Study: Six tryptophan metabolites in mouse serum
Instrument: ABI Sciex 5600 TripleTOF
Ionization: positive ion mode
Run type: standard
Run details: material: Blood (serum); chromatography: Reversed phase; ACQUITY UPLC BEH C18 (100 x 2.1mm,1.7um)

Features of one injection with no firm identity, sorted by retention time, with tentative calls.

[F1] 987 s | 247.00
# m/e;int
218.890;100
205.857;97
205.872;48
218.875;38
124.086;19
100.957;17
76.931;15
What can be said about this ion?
Reads as inorganic or metal-containing ion. Estimated probability 0.80.

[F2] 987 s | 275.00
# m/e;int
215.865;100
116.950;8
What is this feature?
Reads as inorganic or metal-containing ion. A better scan would help confirm this. Estimated probability 0.78.

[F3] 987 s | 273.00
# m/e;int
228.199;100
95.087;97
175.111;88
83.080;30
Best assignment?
Reads as inorganic or metal-containing ion. A better scan would help confirm this. Estimated probability 0.78.

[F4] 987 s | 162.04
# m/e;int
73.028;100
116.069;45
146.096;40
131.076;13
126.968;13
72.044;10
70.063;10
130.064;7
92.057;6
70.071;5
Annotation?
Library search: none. No confident formula.

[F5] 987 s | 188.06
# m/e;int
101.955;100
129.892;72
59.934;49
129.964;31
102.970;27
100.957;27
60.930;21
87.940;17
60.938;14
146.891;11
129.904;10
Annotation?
Reads as inorganic or metal-containing ion. Estimated probability 0.80.

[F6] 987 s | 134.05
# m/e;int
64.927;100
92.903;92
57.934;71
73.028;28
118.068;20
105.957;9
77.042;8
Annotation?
Reads as inorganic or metal-containing ion. Estimated probability 0.80.

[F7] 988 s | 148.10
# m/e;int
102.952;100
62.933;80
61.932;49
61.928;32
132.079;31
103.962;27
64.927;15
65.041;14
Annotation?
Reads as inorganic or metal-containing ion. Estimated probability 0.80.

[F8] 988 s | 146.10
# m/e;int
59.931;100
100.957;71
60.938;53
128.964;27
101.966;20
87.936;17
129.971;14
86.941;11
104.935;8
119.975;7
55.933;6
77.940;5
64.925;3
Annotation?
Reads as inorganic or metal-containing ion. Estimated probability 0.80.

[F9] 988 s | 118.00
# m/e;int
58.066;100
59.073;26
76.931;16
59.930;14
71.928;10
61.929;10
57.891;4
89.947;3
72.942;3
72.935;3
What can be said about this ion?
Reads as inorganic or metal-containing ion. A better scan would help confirm this. Estimated probability 0.78.

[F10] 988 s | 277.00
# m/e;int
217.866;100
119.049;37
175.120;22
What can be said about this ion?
Reads as inorganic or metal-containing ion. A better scan would help confirm this. Estimated probability 0.78.

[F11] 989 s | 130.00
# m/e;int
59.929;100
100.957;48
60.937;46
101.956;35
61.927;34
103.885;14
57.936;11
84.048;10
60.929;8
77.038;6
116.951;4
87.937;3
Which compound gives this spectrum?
Reads as inorganic or metal-containing ion. Estimated probability 0.80.

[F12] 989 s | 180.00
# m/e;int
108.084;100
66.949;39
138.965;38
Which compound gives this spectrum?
Reads as inorganic or metal-containing ion. A better scan would help confirm this. Estimated probability 0.78.

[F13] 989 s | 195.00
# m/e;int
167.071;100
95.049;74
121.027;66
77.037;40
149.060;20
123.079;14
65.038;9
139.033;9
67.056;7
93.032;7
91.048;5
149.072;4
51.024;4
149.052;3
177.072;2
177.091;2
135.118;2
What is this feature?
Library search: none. No confident formula.

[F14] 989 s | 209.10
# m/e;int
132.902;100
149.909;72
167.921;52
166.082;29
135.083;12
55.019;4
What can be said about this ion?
Reads as inorganic or metal-containing ion. A better scan would help confirm this. Estimated probability 0.78.

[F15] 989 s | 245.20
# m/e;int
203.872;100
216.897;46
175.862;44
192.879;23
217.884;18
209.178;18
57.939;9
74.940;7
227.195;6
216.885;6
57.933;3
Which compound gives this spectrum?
Reads as inorganic or metal-containing ion. Estimated probability 0.80.

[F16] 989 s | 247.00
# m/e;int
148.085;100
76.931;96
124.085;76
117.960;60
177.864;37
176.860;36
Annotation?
Reads as inorganic or metal-containing ion. A better scan would help confirm this. Estimated probability 0.78.
